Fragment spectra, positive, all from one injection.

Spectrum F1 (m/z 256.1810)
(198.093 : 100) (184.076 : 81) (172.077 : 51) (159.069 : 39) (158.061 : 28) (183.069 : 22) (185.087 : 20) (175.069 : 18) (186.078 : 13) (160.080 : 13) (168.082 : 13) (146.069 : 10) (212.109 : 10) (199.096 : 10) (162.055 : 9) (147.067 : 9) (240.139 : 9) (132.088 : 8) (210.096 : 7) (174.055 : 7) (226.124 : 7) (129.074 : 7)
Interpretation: Probably not a sample metabolite as such: calcium adduct ion, CaC12H28N2O+. A better scan would help confirm this. (p = 0.55). tR 230 s.

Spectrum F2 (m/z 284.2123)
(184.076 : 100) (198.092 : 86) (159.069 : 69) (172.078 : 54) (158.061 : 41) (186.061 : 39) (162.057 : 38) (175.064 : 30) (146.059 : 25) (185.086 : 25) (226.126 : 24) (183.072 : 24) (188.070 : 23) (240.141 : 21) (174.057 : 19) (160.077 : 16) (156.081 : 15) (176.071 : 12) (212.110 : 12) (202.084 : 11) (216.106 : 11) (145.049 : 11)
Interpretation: Probably not a sample metabolite as such: calcium adduct ion, CaC14H32N2O+. (p = 0.91). tR 259 s.

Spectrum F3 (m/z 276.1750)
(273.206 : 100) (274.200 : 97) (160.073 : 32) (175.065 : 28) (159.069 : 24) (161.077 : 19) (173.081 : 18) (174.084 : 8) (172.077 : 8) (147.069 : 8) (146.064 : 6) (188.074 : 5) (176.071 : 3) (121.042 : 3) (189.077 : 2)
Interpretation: Probably not a sample metabolite as such: calcium adduct ion, CaC16H28O+. A better scan would help confirm this. (p = 0.59). tR 268 s.

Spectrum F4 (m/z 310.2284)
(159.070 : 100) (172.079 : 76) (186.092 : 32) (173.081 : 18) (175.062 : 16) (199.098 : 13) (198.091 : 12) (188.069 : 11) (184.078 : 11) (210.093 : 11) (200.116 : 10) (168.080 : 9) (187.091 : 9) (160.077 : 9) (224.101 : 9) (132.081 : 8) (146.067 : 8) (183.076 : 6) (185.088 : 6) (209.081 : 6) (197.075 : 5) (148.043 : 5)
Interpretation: Probably not a sample metabolite as such: calcium adduct ion, CaC16H34N2O+. (p = 0.59). tR 300 s.

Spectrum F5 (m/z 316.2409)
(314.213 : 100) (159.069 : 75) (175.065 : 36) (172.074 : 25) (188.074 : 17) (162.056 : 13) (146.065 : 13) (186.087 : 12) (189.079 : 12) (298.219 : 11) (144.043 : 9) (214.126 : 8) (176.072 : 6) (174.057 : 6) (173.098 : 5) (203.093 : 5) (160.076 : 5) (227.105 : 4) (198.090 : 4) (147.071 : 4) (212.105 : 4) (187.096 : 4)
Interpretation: Probably not a sample metabolite as such: calcium adduct ion, CaC15H36N2O2+. (p = 0.79). tR 307 s.

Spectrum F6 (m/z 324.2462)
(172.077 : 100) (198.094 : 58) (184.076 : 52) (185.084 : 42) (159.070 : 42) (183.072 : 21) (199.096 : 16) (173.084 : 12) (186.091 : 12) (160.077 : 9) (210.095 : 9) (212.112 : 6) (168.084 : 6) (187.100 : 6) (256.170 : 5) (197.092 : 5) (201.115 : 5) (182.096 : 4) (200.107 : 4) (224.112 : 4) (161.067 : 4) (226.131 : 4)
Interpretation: Probably not a sample metabolite as such: calcium adduct ion, CaC17H36N2O+. (p = 0.70). tR 314 s.

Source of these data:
Sample origin: Pseudomonas aeruginosa
MS platform: microTOF LC
Strain: PA14
Genotype: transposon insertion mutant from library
Extract: ethyl acetate/methanol
Study: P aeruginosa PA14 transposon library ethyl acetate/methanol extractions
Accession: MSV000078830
